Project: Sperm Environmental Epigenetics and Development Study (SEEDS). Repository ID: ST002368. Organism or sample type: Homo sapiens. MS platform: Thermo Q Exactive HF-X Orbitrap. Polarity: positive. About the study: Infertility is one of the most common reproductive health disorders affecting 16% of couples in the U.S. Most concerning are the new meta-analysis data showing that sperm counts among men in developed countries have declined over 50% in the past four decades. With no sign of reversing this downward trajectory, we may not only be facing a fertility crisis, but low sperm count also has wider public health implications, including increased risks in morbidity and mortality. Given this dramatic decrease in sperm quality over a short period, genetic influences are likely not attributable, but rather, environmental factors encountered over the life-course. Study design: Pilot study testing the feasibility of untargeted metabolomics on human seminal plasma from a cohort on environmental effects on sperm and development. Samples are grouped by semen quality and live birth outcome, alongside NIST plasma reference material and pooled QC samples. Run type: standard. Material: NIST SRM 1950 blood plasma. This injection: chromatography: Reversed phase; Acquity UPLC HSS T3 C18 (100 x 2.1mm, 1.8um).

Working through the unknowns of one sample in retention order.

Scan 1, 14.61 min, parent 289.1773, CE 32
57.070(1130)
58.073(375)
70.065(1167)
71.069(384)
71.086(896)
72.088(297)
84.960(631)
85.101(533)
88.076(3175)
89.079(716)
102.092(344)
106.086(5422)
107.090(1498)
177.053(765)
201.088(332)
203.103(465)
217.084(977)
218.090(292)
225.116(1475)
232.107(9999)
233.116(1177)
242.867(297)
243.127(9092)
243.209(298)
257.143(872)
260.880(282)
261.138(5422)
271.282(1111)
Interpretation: Small ions: 106.086 C4H12NO2+, 88.076 C4H10NO+, 71.086 C5H11+, 70.065 C4H8N+, 57.070 C4H9+. No confident formula. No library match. The spectrum may be mixed.

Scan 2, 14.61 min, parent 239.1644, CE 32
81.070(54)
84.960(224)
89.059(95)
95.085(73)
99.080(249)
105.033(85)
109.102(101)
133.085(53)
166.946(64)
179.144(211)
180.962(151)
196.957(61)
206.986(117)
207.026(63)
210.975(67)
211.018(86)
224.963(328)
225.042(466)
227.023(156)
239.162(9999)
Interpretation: Precursor loses C2H4O2 to 179.144. Small ions: 99.080 C6H11O+, 89.059 C4H9O2+, 81.070 C6H9+. Often a marker: 89.059 (polyethylene glycol unit); isomers are possible. No confident formula. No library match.

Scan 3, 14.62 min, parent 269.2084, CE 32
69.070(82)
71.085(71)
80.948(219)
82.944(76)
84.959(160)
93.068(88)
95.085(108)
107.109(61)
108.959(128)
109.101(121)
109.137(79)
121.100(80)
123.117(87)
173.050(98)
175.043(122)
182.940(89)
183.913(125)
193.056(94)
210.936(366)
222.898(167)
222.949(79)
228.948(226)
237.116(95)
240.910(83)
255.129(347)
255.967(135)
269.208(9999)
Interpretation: Small ions: 71.085 C5H11+, 69.070 C5H9+. No confident formula. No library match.

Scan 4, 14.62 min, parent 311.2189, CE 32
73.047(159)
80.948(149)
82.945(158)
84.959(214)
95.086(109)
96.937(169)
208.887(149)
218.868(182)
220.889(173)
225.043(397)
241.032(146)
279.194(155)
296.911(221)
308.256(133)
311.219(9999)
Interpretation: Tentative composition C16H32NaO4+. This scan alone may not settle the call.

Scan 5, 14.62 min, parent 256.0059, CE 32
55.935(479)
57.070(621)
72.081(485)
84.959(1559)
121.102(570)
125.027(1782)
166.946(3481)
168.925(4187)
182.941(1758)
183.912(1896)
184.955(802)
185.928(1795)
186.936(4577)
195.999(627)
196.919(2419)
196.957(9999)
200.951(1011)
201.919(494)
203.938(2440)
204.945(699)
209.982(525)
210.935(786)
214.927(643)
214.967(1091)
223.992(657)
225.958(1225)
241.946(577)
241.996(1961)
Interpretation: Reads as inorganic or metal-containing ion. Confidence 0.80.

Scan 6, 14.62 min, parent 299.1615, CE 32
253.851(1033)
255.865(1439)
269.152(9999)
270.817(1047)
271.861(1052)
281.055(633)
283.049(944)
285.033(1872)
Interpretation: Likely Bis(2-butoxyethyl) hydrogen phosphate, CCCCOCCOP(=O)(O)OCCOCCCC or a close isomer (C12H27O6P, [M+H]+). This scan alone may not settle the call. Confidence 0.75.
Possible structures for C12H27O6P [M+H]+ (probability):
  Bis(2-butoxyethyl) hydrogen phosphate, CCCCOCCOP(=O)(O)OCCOCCCC (0.31)
  something else (0.69)
Assigned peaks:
  269.152 = C11H26O5P+

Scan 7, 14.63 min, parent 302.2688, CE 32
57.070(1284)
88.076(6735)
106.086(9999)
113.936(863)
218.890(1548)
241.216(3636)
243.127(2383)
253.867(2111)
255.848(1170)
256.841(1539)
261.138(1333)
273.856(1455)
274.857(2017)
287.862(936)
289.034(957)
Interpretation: Likely formula C17H35NO3 ([M+H]+, ion C17H36NO3+). Confidence 0.85. The spectrum may be mixed.
Possible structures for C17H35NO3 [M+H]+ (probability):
  N,N-bis(2-hydroxyethyl)tridecanamide, CCCCCCCCCCCCC(=O)N(CCO)CCO (0.27)
  something else (0.73)
Assigned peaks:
  241.216 = C15H29O2+
  106.086 = C4H12NO2+
  88.076 = C4H10NO+
  57.070 = C4H9+

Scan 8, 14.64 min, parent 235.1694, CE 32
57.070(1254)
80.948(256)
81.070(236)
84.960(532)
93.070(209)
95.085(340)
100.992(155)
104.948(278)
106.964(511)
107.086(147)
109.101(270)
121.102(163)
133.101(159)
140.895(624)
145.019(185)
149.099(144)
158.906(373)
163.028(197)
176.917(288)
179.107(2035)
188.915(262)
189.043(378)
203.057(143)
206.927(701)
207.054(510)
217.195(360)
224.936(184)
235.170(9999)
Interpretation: The ion is C15H23O2+. The spectrum may be mixed.

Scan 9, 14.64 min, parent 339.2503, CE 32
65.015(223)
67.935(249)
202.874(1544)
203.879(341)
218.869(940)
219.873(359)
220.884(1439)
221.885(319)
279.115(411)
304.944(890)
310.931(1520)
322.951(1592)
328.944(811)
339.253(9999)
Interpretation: Tentative composition C24H33O+. The selected precursor is its M+2 isotope peak.

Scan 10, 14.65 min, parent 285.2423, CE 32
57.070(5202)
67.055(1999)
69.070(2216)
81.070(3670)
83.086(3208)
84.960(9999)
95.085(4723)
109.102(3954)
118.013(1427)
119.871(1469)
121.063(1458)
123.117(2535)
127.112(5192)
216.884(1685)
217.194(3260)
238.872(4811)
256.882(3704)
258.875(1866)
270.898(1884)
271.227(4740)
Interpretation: Tentative composition C17H33O3+. Confidence 0.50.
Assigned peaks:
  271.227 = C16H31O3+
  127.112 = C8H15O+
  123.117 = C9H15+
  109.102 = C8H13+
  95.085 = C7H11+
  83.086 = C6H11+
  81.070 = C6H9+
  69.070 = C5H9+
  67.055 = C5H7+
  57.070 = C4H9+

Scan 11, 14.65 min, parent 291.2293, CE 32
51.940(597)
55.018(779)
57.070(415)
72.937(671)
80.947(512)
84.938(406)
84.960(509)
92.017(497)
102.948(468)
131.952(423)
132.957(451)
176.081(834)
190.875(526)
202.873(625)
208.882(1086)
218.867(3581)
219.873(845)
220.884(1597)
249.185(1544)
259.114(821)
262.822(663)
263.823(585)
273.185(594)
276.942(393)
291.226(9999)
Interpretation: Small ions: 57.070 C4H9+, 55.018 C3H3O+. No confident formula. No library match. The spectrum may be mixed.

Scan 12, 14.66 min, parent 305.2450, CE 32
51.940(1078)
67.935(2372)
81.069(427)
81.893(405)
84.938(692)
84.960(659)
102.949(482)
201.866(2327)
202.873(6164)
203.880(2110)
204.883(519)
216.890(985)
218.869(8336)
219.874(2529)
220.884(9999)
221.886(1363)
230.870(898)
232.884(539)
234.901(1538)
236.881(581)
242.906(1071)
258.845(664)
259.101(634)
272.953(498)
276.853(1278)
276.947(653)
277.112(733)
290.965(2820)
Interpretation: The ion is C18H34NaO2+. This ion alone may not settle the call. Some main peaks are unassigned, so the spectrum may be mixed. The spectrum may be mixed.

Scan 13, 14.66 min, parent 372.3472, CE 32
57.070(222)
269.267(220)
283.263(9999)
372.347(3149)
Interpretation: Likely 2-hexadecanoyloxyethyl-(2-hydroxyethyl)-dimethylazanium, CCCCCCCCCCCCCCCC(=O)OCC[N+](C)(C)CCO or a close isomer (C22H46NO3, [M]+). Confidence 0.72.
Possible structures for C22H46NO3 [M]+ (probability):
  2-hexadecanoyloxyethyl-(2-hydroxyethyl)-dimethylazanium, CCCCCCCCCCCCCCCC(=O)OCC[N+](C)(C)CCO (0.72)
  something else (0.28)
Assigned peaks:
  372.347 = C22H46NO3+ precursor
  283.263 = C18H35O2+

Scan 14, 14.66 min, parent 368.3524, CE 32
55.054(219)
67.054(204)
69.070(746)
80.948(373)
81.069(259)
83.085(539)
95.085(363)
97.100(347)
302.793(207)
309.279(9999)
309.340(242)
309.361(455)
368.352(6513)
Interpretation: Tentatively the lipid FA 18:1 ester of choline (C23H46NO2, [M]+). Confidence 0.63.
Assigned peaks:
  368.352 = C23H46NO2+ precursor
  309.279 = C20H37O2+
  83.085 = C6H11+
  69.070 = C5H9+

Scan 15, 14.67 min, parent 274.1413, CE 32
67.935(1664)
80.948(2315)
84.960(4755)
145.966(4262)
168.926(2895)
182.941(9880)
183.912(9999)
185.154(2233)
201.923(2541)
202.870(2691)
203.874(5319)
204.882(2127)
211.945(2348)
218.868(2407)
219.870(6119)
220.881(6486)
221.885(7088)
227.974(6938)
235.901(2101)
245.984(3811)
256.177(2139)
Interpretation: The ion is C14H21NNaO3+. This ion alone may not settle the call. Some main peaks are unassigned, so the spectrum may be mixed. The spectrum may be mixed.

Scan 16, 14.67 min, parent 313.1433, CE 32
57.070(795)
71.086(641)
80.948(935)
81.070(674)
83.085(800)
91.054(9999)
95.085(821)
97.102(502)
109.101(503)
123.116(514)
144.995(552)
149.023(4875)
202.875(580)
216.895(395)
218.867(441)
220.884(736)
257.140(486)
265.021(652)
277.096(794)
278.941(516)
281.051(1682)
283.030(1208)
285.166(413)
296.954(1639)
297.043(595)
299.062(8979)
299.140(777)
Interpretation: Small ions: 123.116 C9H15+, 109.101 C8H13+, 95.085 C7H11+, 91.054 C7H7+, 83.085 C6H11+, 81.070 C6H9+, 71.086 C5H11+, 57.070 C4H9+. Often a marker: 91.054 (benzyl or tropylium); isomers are possible. No confident formula. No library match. The spectrum may be mixed.

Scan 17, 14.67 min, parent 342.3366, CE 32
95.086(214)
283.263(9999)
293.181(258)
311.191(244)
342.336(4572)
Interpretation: Tentatively hexadecanoylcholine, CCCCCCCCCCCCCCCC(=O)OCC[N+](C)(C)C or a related isomer (C21H44NO2, [M]+). Confidence 0.66.
Possible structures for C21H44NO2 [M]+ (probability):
  hexadecanoylcholine, CCCCCCCCCCCCCCCC(=O)OCC[N+](C)(C)C (0.66)
  something else (0.34)
Assigned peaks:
  342.336 = C21H44NO2+ precursor
  283.263 = C18H35O2+

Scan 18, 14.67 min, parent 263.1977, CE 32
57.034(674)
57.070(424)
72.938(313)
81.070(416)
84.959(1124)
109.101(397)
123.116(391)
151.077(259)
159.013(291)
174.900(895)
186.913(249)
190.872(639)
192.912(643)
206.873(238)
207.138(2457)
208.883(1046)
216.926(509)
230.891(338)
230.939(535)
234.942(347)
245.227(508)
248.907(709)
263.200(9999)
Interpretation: Tentative composition C17H27O2+. The spectrum may be mixed.

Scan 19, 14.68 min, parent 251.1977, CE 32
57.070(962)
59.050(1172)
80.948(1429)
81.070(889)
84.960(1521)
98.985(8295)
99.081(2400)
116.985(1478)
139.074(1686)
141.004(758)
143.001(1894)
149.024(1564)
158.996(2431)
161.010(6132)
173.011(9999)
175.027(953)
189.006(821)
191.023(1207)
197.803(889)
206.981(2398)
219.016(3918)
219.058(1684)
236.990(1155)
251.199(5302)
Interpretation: Small ions: 99.081 C6H11O+, 59.050 C3H7O+, 57.070 C4H9+. No confident formula. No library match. The spectrum may be mixed.
